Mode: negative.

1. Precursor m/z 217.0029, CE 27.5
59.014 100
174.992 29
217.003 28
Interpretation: Neutral losses: C2H2O to 174.992. Small ions: 59.014 C2H3O2-.

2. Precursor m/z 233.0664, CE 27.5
59.014 85 C2H3O2- (loss of C7H10O5)
71.014 34 C3H3O2- (loss of C6H10O5)
72.993 12 C2HO3- (loss of C7H12O4)
73.029 8 C3H5O2- (loss of C6H8O5)
85.030 20 C4H5O2- (loss of C5H8O5)
87.009 21 C3H3O3- (loss of C6H10O4)
96.960 8
97.030 11 C5H5O2- (loss of C4H8O5)
99.045 13 C5H7O2- (loss of C4H6O5)
101.024 11 C4H5O3- (loss of C5H8O4)
117.056 9 C5H9O3- (loss of C4H4O4)
129.019 9 C5H5O4- (loss of C4H8O3)
129.056 8 C6H9O3- (loss of C3H4O4)
143.035 22 C6H7O4- (loss of C3H6O3)
145.008 15
147.066 100 C6H11O4- (loss of C3H2O3)
188.999 10
233.066 52 C9H13O7- (precursor)
Interpretation: Tentative composition C9H13O7-. Confidence 0.83.

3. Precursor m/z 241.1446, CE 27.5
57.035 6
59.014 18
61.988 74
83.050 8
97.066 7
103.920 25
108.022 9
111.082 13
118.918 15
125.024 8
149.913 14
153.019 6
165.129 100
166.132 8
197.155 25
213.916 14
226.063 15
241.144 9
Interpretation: The ion is C13H21O4-.

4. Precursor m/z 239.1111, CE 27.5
59.014 6 C2H3O2- (loss of C11H16S)
72.993 6
73.012 6 C3H5S- (loss of C10H14O2)
101.007 14 C4H5OS- (loss of C9H14O)
121.066 8 C8H9O- (loss of C5H10OS)
137.097 81 C9H13O- (loss of C4H6OS)
151.113 22 C10H15O- (loss of C3H4OS)
161.097 6 C11H13O- (loss of C2H6OS)
165.128 5 C11H17O- (loss of C2H2OS)
177.129 9 C12H17O- (loss of CH2OS)
178.100 11 C11H14O2-•
179.056 4
187.113 8 C13H15O- (loss of H4OS)
193.123 27 C12H17O2- (loss of CH2S)
195.084 4
205.124 15 C13H17O2- (loss of H2S)
221.119 6
239.110 100 C13H19O2S- (precursor)
Interpretation: C13H19O2S-; most likely C13H20O2S as [M-H]-. No structure assigned. Confidence 0.76.

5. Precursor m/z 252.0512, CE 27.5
71.014 7 C3H3O2- (loss of C8H7NO4)
93.035 19 C6H5O- (piece *c1ccccc1O)
115.004 14 C4H3O4- (piece *C(CC(=O)O)C(=O)O)
118.030 15 C7H4NO- (loss of C4H6O5)
136.040 100 C7H6NO2- (piece *NC(=O)c1ccccc1O)
137.025 8 C7H5O3- (loss of C4H5NO3)
164.072 6 C9H10NO2- (loss of C2O4)
208.062 7 C10H10NO4- (loss of CO2)
252.051 24 C11H10NO6- (precursor)
Interpretation: [M-H]- of C11H11NO6, probably N-Salicyloylaspartic acid, O=C(O)CC(NC(=O)c1ccccc1O)C(=O)O. Likely class: Carboxylic acids and derivatives. Confidence 0.74.
Chance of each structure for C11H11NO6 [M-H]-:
  0.74 N-Salicyloylaspartic acid, O=C(O)CC(NC(=O)c1ccccc1O)C(=O)O
  0.26 something else

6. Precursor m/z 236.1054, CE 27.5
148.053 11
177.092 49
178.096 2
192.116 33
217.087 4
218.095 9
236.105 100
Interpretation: Neutral losses: H2O to 218.095, CO2 to 192.116.

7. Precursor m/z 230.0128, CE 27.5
58.030 6 C2H4NO- (loss of C6H4O4S)
59.014 16 C2H3O2- (loss of C6H5NO3S)
71.014 5 C3H3O2- (loss of C5H5NO3S)
73.012 7 C3H5S- (loss of C5H3NO5)
82.030 8 C4H4NO- (loss of C4H4O4S)
87.009 8 C3H3O3- (loss of C5H5NO2S)
96.046 28 C5H6NO- (loss of C3H2O4S)
98.991 5 C4H3OS- (loss of C4H5NO4)
108.046 30 C6H6NO- (loss of C2H2O4S)
114.002 86 C4H4NOS- (loss of C4H4O4)
114.092 5
126.093 11
142.033 100 C6H8NOS- (loss of C2O4)
142.087 11
170.083 4
186.023 40 C7H8NO3S- (loss of CO2)
188.093 37
230.013 77 C8H8NO5S- (precursor)
Interpretation: [M-H]- of C8H9NO5S; best candidate, uncertain: O=C(O)C1CSC2(C(=O)O)CCC(=O)N12. Likely class: Carboxylic acids and derivatives. Confidence 0.52.
Chance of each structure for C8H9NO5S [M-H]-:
  0.52 O=C(O)C1CSC2(C(=O)O)CCC(=O)N12
  0.48 something else

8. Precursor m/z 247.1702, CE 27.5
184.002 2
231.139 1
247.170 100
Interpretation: Tentative composition C16H23O2-.

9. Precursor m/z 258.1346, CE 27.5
71.014 9 C3H3O2- (loss of C9H17NO3)
88.040 100 C3H6NO2- (loss of C9H14O3)
115.004 18 C4H3O4- (loss of C8H17NO)
132.030 9 C4H6NO4- (loss of C8H14O)
142.124 44 C8H16NO- (loss of C4H4O4)
143.108 19 C8H15O2- (loss of C4H5NO3)
214.145 15 C11H20NO3- (loss of CO2)
258.135 63 C12H20NO5- (precursor)
Interpretation: Tentatively Asp-C8:0, CCCCCCCC(=O)NC(CC(=O)O)C(=O)O or a related isomer (C12H21NO5, [M-H]-). Likely class: Carboxylic acids and derivatives. Confidence 0.59.
Chance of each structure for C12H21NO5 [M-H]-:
  0.37 Asp-C8:0, CCCCCCCC(=O)NC(CC(=O)O)C(=O)O
  0.63 something else

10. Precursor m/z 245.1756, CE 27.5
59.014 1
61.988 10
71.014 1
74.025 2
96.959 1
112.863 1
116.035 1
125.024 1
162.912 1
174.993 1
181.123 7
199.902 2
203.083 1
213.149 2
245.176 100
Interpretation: Neutral losses: CH4O to 213.149. Small ions: 71.014 C3H3O2-, 59.014 C2H3O2-.

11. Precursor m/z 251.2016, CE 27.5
55.019 1 C3H3O- (loss of C13H24O)
57.034 1 C3H5O- (loss of C13H22O)
59.014 8 C2H3O2- (loss of C14H24)
70.046 2
71.014 9 C3H3O2- (loss of C13H24)
72.993 1
73.030 3 C3H5O2- (loss of C13H22)
83.014 1 C4H3O2- (loss of C12H24)
85.029 5 C4H5O2- (loss of C12H22)
89.024 1
91.019 1
95.014 1 C5H3O2- (loss of C11H24)
99.009 2
101.024 10
113.024 3
159.030 1
161.045 3
251.201 100 C16H27O2- (precursor)
Interpretation: C16H27O2-; most likely C16H28O2 as [M-H]-. No structure assigned. Confidence 0.93.

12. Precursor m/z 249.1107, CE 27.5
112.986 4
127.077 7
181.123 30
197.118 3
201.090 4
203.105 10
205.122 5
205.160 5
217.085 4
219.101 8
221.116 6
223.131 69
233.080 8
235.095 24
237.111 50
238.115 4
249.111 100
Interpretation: Neutral losses: CH2O to 219.101, CH2O2 to 203.105. Small ions: 127.077 C7H11O2-.

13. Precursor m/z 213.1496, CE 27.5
183.139 30 C11H19O2- (loss of CH2O)
184.142 2
195.139 25 C12H19O2- (loss of H2O)
213.150 100 C12H21O3- (precursor)
Interpretation: C12H21O3-; most likely C12H22O3 as [M-H]-. No structure assigned. Confidence 1.00.

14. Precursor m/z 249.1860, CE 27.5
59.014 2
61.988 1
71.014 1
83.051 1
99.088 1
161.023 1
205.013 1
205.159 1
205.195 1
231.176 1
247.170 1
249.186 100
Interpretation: Neutral losses: H2O to 231.176, CO2 to 205.195. Small ions: 83.051 C5H7O-, 71.014 C3H3O2-, 59.014 C2H3O2-.

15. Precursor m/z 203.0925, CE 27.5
59.014 100 C2H3O2- (loss of C7H12O3)
99.082 7 C6H11O- (loss of C3H4O4)
Interpretation: C9H15O5-; most likely C9H16O5 as [M-H]-. No structure assigned. Confidence 0.90.

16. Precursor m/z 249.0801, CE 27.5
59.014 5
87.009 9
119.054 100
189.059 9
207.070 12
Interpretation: Neutral losses: C2H2O to 207.070. Candidate ion formulas, none certain: C10H17O5S- (score 0.88, explains 87%). The first would be C10H18O5S as [M-H]-. If C10H17O5S-: fragment formulas: 207.070 C8H15O4S-, 189.059 C8H13O3S-, 119.054 C5H11OS-, 87.009 C3H3O3-, 59.014 C2H3O2-.

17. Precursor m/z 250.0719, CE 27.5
71.014 8 C3H3O2- (loss of C9H9NO3)
88.040 84 C3H6NO2- (loss of C9H6O3)
114.020 5 C4H4NO3- (loss of C8H8O2)
115.004 17 C4H3O4- (piece *C(CC(=O)O)C(=O)O)
132.030 100 C4H6NO4- (piece *NC(CC(=O)O)C(=O)O)
134.061 5 C8H8NO- (piece *NC(=O)Cc1ccccc1)
135.045 4 C8H7O2- (loss of C4H5NO3)
250.072 22 C12H12NO5- (precursor)
Interpretation: [M-H]- of C12H13NO5, probably Phenylacetylaspartic acid, O=C(O)CC(NC(=O)Cc1ccccc1)C(=O)O. Likely class: Carboxylic acids and derivatives. Confidence 0.85.
Chance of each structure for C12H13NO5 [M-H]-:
  0.85 Phenylacetylaspartic acid, O=C(O)CC(NC(=O)Cc1ccccc1)C(=O)O
  0.15 something else

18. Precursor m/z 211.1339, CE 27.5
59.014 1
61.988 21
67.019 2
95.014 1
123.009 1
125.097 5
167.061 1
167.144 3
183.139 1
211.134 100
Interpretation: Neutral losses: CO2 to 167.144. Small ions: 125.097 C8H13O-, 95.014 C5H3O2-, 67.019 C4H3O-, 59.014 C2H3O2-.

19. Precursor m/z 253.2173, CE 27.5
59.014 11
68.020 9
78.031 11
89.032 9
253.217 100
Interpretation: C16H29O2-; most likely C16H30O2 as [M-H]-. No structure assigned.

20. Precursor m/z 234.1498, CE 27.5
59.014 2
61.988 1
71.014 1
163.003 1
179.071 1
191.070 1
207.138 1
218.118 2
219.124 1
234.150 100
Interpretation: Small ions: 71.014 C3H3O2-, 59.014 C2H3O2-.

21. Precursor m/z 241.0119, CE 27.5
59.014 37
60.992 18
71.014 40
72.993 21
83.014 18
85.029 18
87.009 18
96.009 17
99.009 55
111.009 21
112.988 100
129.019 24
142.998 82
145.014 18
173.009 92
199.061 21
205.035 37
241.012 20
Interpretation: Neutral losses: HCl to 205.035. Small ions: 111.009 C5H3O3-, 99.009 C4H3O3-, 96.009 C4H2NO2-, 87.009 C3H3O3-, 85.029 C4H5O2-, 83.014 C4H3O2-, 72.993 C2HO3-, 71.014 C3H3O2-, 59.014 C2H3O2-.

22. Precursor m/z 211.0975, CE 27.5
125.024 16 C6H5O3- (loss of C5H10O)
135.045 26 C8H7O2- (loss of C3H8O2)
152.012 5
163.040 100 C9H7O3- (loss of C2H8O)
164.043 4
178.063 86 C10H10O3-•
179.066 4
181.051 47 C9H9O4- (loss of C2H6)
193.087 37 C11H13O3- (loss of H2O)
196.074 49 C10H12O4-•
211.097 25 C11H15O4- (precursor)
Interpretation: Tentatively CCC(O)c1cc(OC)c(O)c(OC)c1 or a related isomer (C11H16O4, [M-H]-). Confidence 0.50.
Chance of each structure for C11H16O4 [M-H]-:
  0.26 CCC(O)c1cc(OC)c(O)c(OC)c1
  0.74 something else

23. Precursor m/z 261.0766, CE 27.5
61.988 6
71.014 6 C3H3O2- (loss of C11H10O3)
87.009 18 C3H3O3- (loss of C11H10O2)
87.045 13 C4H7O2- (loss of C10H6O3)
115.040 53 C5H7O3- (loss of C9H6O2)
117.034 17 C8H5O- (loss of C6H8O4)
117.042 6
127.004 6 C5H3O4- (loss of C9H10O)
130.042 20 C9H6O-•
166.959 21
172.860 7
173.097 6 C12H13O- (loss of C2O4)
189.092 100 C12H13O2- (loss of C2O3)
217.122 7
219.123 9
Interpretation: [M-H]- of C14H14O5; best candidate, uncertain: Guignardic acid, CC(C)C1(C(=O)O)OC(=O)C(=Cc2ccccc2)O1. Confidence 0.54.
Chance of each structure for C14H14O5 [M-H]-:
  0.54 Guignardic acid, CC(C)C1(C(=O)O)OC(=O)C(=Cc2ccccc2)O1
  0.03 CCCC1(C(=O)O)OC(=O)C(=Cc2ccccc2)O1
  0.43 something else

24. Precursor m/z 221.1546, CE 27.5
127.076 1 C7H11O2- (loss of C7H10)
164.084 2 C10H12O2-•
205.123 1 C13H17O2- (loss of CH4)
206.127 1
207.138 1
221.154 100 C14H21O2- (precursor)
Interpretation: [M-H]- of C14H22O2; best candidate, uncertain: 2,5-Di-tert-butylhydroquinone, CC(C)(C)c1cc(O)c(C(C)(C)C)cc1O. Likely class: Benzene and substituted derivatives. Confidence 0.52.
Chance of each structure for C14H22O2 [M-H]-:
  0.52 2,5-Di-tert-butylhydroquinone, CC(C)(C)c1cc(O)c(C(C)(C)C)cc1O
  0.25 2,6-Di-tert-butylhydroquinone, CC(C)(C)c1cc(O)cc(C(C)(C)C)c1O
  0.04 3,5-ditert-butylbenzene-1,2-diol, CC(C)(C)c1cc(O)c(O)c(C(C)(C)C)c1
  0.19 something else

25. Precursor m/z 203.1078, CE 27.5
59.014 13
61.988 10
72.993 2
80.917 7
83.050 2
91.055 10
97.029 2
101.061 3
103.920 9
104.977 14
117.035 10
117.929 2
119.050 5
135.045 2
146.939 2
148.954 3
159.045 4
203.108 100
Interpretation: The ion is C13H15O2-.

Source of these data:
Study organism: Euonymus alatus
Mass spectrometer: Q Exactive
Title: Reference metabolome of Euonymus alatus, several tissues, redundant spectra removed
